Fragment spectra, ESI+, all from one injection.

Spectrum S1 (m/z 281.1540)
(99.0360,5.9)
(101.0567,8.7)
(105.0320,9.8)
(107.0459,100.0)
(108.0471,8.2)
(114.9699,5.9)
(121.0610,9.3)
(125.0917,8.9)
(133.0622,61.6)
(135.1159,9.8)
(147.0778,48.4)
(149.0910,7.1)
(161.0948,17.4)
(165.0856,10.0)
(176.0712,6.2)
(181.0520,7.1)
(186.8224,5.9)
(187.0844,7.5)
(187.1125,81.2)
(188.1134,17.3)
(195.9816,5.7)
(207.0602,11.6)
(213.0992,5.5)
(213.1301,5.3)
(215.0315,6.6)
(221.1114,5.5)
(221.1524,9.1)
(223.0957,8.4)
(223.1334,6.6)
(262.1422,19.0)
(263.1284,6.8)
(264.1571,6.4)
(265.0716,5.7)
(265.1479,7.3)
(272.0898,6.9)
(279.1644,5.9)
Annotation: Ion formula probably C19H21O2+. This scan alone may not settle the call. Much of the strong signal is not assigned to this ion. Observed at 180 s.

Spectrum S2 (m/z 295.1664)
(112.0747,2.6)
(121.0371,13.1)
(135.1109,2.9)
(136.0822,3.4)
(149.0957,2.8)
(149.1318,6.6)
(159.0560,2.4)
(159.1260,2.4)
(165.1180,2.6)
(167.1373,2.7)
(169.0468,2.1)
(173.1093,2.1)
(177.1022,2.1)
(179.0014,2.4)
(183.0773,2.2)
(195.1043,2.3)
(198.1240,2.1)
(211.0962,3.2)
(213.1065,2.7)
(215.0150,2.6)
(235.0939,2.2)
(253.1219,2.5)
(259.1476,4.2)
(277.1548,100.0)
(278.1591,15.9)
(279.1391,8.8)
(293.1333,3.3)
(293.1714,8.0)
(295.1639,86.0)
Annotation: Neutral losses: H2O to 277.1548. Formula candidates: C15H23N2O4+ 0.73. The first would be C15H22N2O4 as [M+H]+. If C15H23N2O4+: main product ions: 277.1548 C15H21N2O3+, 149.1318 C11H17+. Observed at 179 s.

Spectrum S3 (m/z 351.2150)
(93.0657,1.3)
(151.0373,1.9) <C8H7O3+>
(161.1204,2.4)
(164.1055,1.2)
(167.1005,1.5)
(178.0613,1.2)
(192.1477,1.2)
(195.0966,2.4)
(196.0724,1.2)
(204.0773,1.3)
(210.0528,1.2)
(213.1016,1.2)
(229.0817,2.7)
(235.0952,24.9) <C13H15O4+>
(236.0983,3.6)
(241.1446,1.3) <C13H21O4+>
(247.0985,1.3)
(249.1084,1.2) <C14H17O4+>
(251.1302,1.9)
(264.1249,1.8)
(271.0747,1.4)
(273.0988,1.3)
(277.1088,2.6)
(278.1081,1.9)
(293.1355,7.7) <C16H21O5+>
(294.1383,1.7)
(299.0334,1.2)
(315.1440,1.2)
(333.1674,1.2)
(333.2017,1.9) <C20H29O4+>
(334.2346,1.2)
(335.1893,1.3)
(336.2246,1.2)
(349.1648,9.3)
(349.1992,11.5)
(351.2136,100.0) <C20H31O5+ precursor>
Annotation: Ion formula probably C20H31O5+. Estimated probability 0.60. Observed at 179 s.
Structure candidates for C20H30O5 [M+H]+, most likely first: heptyl (E)-2-methyl-3-(3,4,5-trimethoxyphenyl)prop-2-enoate, CCCCCCCOC(=O)C(C)=Cc1cc(OC)c(OC)c(OC)c1: 6%; CCC=C(OC)C(CCC)=C1C(=O)C(OC(C)C)=C(OC(C)C)C1=O: 6%; CC(C)(C)CCCc1c(CCCC2(C(=O)O)CC2)cc(O)c(O)c1O: 4%; other: 84%

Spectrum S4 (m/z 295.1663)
(99.0775,2.2)
(121.0341,13.2)
(125.0571,3.4)
(127.0745,2.1)
(135.0754,3.3)
(139.0709,2.9)
(139.1106,2.7)
(145.0430,2.1)
(153.0881,3.0)
(159.0526,3.0)
(197.0148,4.2)
(200.0857,2.3)
(201.1246,2.8)
(211.0757,5.0)
(225.0926,4.0)
(259.1444,7.9) <C15H19N2O2+>
(277.1548,100.0) <C15H21N2O3+>
(277.2180,2.2)
(278.1589,24.3)
(279.1388,4.5)
(295.1652,89.0) <C15H23N2O4+ precursor>
Annotation: Ion formula probably C15H23N2O4+. This scan alone may not settle the call. Estimated probability 0.64. Observed at 178 s.

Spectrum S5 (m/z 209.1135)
(93.0680,4.7)
(95.0801,4.2)
(99.0394,13.0)
(105.0321,6.3)
(109.0542,3.8)
(109.0998,9.9)
(121.0991,8.1)
(123.0771,6.1) <C6H12NaO+>
(127.0719,21.1) <C5H12NaO2+>
(127.1105,9.1) <C8H15O+>
(131.0829,9.1)
(133.0997,15.2)
(134.0900,3.6)
(135.1106,4.3)
(137.0944,17.2)
(149.0572,100.0) <C7H10NaO2+>
(149.1318,5.3)
(151.1089,8.5) <C8H16NaO+>
(152.0678,3.8)
(153.0876,16.8) <C7H14NaO2+>
(162.0719,7.5)
(164.0416,3.6)
(168.1470,4.3)
(173.1247,4.0)
(179.0639,4.5)
(181.0815,6.7) <C8H14NaO3+>
(191.1418,8.1)
(193.1503,3.2)
(209.1127,48.0) <C10H18NaO3+ precursor>
Annotation: Ion formula probably C10H18NaO3+. This scan alone may not settle the call. Estimated probability 0.71. Observed at 186 s.

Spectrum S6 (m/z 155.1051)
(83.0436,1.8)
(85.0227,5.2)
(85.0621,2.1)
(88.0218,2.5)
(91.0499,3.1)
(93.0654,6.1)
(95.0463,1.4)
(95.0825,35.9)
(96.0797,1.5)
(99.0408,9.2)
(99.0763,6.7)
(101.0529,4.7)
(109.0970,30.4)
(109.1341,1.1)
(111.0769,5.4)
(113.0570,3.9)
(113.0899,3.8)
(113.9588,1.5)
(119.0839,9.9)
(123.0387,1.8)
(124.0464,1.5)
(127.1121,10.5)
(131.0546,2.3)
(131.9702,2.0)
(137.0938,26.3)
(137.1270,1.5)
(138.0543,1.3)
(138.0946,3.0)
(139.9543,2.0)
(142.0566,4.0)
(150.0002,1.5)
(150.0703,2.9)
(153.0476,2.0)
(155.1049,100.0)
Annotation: Ion formula C9H15O2+; adduct and structure open. This scan alone may not settle the call. Observed at 185 s.

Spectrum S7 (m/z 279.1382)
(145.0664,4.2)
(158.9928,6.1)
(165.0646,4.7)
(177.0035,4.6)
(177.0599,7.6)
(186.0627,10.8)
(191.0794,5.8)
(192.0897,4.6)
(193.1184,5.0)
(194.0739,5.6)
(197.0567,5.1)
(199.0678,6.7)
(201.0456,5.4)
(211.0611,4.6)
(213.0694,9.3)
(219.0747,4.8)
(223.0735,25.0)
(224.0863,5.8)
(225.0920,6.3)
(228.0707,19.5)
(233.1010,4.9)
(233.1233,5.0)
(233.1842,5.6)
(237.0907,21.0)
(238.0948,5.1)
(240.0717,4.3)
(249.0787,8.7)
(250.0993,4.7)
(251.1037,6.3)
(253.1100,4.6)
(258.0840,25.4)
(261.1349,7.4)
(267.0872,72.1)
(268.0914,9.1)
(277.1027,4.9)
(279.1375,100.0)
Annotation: Ion formula probably C19H19O2+. This scan alone may not settle the call. Observed at 174 s.

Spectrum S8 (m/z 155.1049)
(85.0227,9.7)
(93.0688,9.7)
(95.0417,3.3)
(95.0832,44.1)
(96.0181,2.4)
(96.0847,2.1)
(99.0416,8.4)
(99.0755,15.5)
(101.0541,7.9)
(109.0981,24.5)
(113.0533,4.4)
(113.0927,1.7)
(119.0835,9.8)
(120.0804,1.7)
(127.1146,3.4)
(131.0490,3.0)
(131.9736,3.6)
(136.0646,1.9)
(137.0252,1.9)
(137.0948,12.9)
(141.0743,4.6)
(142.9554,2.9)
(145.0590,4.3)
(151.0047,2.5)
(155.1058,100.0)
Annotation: Ion formula C9H15O2+; adduct and structure open. This scan alone may not settle the call. Observed at 186 s.

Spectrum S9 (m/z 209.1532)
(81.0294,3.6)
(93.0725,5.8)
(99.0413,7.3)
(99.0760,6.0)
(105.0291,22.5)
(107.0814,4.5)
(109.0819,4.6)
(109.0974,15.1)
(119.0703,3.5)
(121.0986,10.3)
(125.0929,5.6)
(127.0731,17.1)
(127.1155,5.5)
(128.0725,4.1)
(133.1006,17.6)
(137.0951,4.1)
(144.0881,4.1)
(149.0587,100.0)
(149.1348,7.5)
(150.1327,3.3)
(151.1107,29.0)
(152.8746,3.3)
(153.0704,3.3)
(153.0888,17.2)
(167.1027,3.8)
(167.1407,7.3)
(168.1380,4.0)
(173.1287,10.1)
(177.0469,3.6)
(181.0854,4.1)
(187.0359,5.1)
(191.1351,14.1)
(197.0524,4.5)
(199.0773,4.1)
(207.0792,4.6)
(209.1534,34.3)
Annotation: Ion formula probably C13H21O2+. Much of the strong signal is not assigned to this ion. Observed at 184 s.

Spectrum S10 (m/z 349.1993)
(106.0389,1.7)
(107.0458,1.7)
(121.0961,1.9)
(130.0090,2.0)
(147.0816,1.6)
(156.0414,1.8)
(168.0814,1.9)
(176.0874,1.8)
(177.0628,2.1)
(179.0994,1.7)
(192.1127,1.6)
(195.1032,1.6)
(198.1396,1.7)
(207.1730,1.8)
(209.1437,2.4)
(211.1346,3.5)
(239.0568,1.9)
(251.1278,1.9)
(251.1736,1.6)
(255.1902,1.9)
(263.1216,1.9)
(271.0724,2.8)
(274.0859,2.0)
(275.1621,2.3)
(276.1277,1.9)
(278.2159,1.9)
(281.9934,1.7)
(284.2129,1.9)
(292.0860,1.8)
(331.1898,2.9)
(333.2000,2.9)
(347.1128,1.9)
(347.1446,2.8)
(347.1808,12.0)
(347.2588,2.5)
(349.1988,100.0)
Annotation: Ion formula probably C20H29O5+. This scan alone may not settle the call. Observed at 187 s.

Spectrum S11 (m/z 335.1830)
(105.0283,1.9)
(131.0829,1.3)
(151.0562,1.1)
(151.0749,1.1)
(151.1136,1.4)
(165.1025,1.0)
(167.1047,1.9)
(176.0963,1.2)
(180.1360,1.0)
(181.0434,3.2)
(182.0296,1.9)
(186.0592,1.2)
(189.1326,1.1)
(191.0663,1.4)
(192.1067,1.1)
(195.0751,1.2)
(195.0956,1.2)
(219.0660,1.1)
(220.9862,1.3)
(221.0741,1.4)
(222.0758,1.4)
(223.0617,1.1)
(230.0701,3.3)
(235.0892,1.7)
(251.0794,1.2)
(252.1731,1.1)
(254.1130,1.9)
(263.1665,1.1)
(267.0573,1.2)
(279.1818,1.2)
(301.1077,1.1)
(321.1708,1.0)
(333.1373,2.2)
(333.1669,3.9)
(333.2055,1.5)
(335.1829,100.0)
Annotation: Ion formula C17H28NaO5+; adduct and structure open. This ion alone may not settle the call. Observed at 179 s.

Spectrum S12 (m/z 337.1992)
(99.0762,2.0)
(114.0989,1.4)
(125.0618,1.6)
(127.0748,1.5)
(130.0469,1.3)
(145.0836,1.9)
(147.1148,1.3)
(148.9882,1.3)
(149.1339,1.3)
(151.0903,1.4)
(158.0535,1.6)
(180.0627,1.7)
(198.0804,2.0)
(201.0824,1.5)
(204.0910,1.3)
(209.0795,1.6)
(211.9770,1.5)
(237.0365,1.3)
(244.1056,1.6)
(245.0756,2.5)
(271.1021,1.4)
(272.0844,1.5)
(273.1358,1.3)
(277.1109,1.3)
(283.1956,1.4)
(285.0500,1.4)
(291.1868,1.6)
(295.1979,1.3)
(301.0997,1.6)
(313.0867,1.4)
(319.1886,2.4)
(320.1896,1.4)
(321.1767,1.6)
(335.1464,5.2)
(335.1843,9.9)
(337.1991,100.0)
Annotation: Ion formula probably C17H30NaO5+. The call may need more than this one scan. Observed at 174 s.

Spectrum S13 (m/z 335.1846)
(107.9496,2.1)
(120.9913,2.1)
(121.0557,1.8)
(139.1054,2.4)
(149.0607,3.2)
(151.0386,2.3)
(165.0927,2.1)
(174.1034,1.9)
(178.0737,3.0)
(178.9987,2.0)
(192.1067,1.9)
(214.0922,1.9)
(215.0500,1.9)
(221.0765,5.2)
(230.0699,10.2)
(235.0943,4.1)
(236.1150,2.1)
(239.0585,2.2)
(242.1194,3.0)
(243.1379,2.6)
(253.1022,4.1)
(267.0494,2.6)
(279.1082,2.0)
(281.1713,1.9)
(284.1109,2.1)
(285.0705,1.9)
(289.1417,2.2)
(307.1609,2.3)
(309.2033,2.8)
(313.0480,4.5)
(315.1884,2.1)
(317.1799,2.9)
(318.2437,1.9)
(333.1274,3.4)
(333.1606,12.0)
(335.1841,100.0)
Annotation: Ion formula probably C17H28NaO5+. This ion alone may not settle the call. Observed at 178 s.

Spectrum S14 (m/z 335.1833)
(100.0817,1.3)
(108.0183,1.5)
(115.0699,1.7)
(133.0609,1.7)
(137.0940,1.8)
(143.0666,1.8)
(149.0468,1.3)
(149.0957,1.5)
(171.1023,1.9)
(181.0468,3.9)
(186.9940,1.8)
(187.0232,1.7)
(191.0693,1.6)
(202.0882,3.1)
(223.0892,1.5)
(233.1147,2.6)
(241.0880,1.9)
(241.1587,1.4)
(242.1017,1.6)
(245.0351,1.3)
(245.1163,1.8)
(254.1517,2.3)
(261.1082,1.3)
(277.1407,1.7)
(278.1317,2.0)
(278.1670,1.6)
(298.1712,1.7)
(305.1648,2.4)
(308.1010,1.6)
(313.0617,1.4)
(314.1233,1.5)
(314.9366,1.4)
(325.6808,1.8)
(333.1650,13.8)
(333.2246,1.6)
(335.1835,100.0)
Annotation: Ion formula probably C17H28NaO5+. This ion alone may not settle the call. Observed at 181 s.

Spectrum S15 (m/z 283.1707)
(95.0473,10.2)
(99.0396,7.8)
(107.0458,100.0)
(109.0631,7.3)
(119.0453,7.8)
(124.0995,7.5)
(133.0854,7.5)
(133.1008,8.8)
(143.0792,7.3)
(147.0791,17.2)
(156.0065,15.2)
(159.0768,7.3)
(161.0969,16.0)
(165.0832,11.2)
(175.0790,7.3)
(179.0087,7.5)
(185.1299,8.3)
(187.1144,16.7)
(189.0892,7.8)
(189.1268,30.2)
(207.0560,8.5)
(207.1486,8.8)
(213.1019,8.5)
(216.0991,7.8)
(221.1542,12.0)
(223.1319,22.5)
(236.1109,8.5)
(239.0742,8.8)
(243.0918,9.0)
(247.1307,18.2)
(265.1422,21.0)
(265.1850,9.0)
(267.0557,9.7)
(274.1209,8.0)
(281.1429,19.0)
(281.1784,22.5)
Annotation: Ion formula probably C19H23O2+. This scan alone may not settle the call. Much of the strong signal is not assigned to this ion. Observed at 182 s.

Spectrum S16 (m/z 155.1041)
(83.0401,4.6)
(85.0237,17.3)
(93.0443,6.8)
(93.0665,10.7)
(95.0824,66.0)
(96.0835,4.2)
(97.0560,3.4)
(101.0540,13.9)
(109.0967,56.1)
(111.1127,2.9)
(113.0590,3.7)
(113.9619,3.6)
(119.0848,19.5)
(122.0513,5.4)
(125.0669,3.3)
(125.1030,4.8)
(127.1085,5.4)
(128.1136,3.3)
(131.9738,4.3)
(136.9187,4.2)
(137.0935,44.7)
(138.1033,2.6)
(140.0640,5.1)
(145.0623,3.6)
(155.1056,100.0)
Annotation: Neutral losses: H2O to 137.0935, C2H4O2 to 95.0824. Formula candidates: C7H16NaO2+ 0.13. Observed at 185 s.

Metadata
Sample origin: Homo sapiens
Mass spectrometer: maXis
Study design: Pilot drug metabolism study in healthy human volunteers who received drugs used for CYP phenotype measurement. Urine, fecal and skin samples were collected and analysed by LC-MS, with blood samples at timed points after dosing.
Sample: clinical group: healthy; material: skin
Data set: DrugMetabolism
